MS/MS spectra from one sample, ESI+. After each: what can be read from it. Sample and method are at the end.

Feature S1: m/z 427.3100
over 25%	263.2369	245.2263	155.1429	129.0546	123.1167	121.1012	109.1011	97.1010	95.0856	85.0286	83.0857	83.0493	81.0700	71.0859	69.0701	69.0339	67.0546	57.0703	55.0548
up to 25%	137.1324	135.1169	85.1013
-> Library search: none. No confident formula. Small ions: 155.1429 C10H19O+, 137.1324 C10H17+, 135.1169 C10H15+, 129.0546 C6H9O3+, 123.1167 C9H15+, 121.1012 C9H13+, 109.1011 C8H13+, 97.1010 C7H13+, 95.0856 C7H11+, 85.1013 C6H13+, 85.0286 C4H5O2+, 83.0857 C6H11+, 83.0493 C5H7O+, 81.0700 C6H9+, 71.0859 C5H11+, 69.0701 C5H9+, 69.0339 C4H5O+, 67.0546 C5H7+, 57.0703 C4H9+, 55.0548 C4H7+. It comes off at 7.2 min.

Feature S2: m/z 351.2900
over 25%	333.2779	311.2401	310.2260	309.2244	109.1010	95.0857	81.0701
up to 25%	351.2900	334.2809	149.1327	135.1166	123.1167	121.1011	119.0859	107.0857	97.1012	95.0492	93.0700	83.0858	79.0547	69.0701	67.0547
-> Composition C22H39O3+; not identified further. A better scan would help confirm this. It comes off at 7.2 min.
Assigned peaks: 351.2900 C22H39O3+ precursor | 333.2779 C22H37O2+ (loss of H2O) | 149.1327 C11H17+ | 135.1166 C10H15+ | 123.1167 C9H15+ | 121.1011 C9H13+ | 119.0859 C9H11+ | 109.1010 C8H13+ | 107.0857 C8H11+ | 97.1012 C7H13+ | 95.0857 C7H11+ | 95.0492 C6H7O+ | 93.0700 C7H9+ | 83.0858 C6H11+ | 81.0701 C6H9+ | 79.0547 C6H7+ | 69.0701 C5H9+ | 67.0547 C5H7+

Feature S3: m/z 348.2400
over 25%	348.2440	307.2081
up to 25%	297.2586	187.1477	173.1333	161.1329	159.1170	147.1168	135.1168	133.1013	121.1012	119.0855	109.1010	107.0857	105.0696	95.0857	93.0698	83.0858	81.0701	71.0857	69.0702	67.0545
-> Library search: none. No confident formula. Small ions: 161.1329 C12H17+, 159.1170 C12H15+, 147.1168 C11H15+, 135.1168 C10H15+, 133.1013 C10H13+, 121.1012 C9H13+, 119.0855 C9H11+, 109.1010 C8H13+, 107.0857 C8H11+, 105.0696 C8H9+, 95.0857 C7H11+, 93.0698 C7H9+, 83.0858 C6H11+, 81.0701 C6H9+, 71.0857 C5H11+, 69.0702 C5H9+, 67.0545 C5H7+. It comes off at 7.2 min.

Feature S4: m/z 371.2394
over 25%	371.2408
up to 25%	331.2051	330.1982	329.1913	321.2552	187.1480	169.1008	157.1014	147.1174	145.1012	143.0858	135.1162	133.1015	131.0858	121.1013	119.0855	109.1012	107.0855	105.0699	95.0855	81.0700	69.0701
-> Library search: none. No confident formula. Small ions: 169.1008 C13H13+, 157.1014 C12H13+, 147.1174 C11H15+, 145.1012 C11H13+, 143.0858 C11H11+, 133.1015 C10H13+, 131.0858 C10H11+, 121.1013 C9H13+, 119.0855 C9H11+, 109.1012 C8H13+, 107.0855 C8H11+, 105.0699 C8H9+, 95.0855 C7H11+, 81.0700 C6H9+, 69.0701 C5H9+. It comes off at 7.3 min.

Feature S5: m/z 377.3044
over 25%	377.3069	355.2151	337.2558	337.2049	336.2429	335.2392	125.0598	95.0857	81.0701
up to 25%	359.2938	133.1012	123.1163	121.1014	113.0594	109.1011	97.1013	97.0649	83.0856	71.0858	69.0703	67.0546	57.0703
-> Best ion formula, uncertain: C24H41O3+. Much of the strong signal is not assigned to this ion. It comes off at 7.4 min.

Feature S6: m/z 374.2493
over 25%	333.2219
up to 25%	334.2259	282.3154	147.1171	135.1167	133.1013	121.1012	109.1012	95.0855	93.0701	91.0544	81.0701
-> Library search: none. No confident formula. Small ions: 133.1013 C10H13+, 95.0855 C7H11+, 93.0701 C7H9+, 91.0544 C7H7+, 81.0701 C6H9+. It comes off at 7.4 min.

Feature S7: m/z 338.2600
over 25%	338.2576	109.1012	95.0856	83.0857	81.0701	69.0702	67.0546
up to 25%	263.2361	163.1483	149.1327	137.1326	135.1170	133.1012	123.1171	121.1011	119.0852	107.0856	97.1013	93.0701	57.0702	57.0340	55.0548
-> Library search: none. No confident formula. Small ions: 163.1483 C12H19+, 149.1327 C11H17+, 137.1326 C10H17+, 135.1170 C10H15+, 133.1012 C10H13+, 123.1171 C9H15+, 121.1011 C9H13+, 119.0852 C9H11+, 109.1012 C8H13+, 107.0856 C8H11+, 97.1013 C7H13+, 95.0856 C7H11+, 93.0701 C7H9+, 83.0857 C6H11+, 81.0701 C6H9+, 69.0702 C5H9+, 67.0546 C5H7+, 57.0702 C4H9+, 57.0340 C3H5O+, 55.0548 C4H7+. It comes off at 7.4 min.

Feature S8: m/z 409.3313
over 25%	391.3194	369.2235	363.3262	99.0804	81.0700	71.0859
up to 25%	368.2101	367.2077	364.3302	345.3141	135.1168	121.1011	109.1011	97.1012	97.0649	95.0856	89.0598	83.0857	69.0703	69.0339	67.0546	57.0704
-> Composition C25H45O4+; not identified further. It comes off at 7.5 min.
Assigned peaks: 391.3194 C25H43O3+ (loss of H2O) | 363.3262 C24H43O2+ (loss of CH2O2) | 345.3141 C24H41O+ (loss of CH2O2 + H2O) | 135.1168 C10H15+ | 121.1011 C9H13+ | 109.1011 C8H13+ | 99.0804 C6H11O+ | 97.1012 C7H13+ | 97.0649 C6H9O+ | 95.0856 C7H11+ | 83.0857 C6H11+ | 81.0700 C6H9+ | 71.0859 C5H11+ | 69.0703 C5H9+ | 69.0339 C4H5O+ | 67.0546 C5H7+ | 57.0704 C4H9+

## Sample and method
Sample origin: Mus musculus
Acquired on: Q Exactive
Preparation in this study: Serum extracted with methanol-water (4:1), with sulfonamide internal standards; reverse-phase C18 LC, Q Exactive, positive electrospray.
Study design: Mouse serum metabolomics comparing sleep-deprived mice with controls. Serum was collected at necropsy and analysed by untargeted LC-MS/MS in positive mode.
Strain: C57BL/6N
Extract: methanol-water (4:1)
Material: serum
Treatment: sleep deprivation
Method: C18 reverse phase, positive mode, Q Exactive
Project: ONR Primary - plasma
Tags: sleep, GNPS, plasma, metabolomics
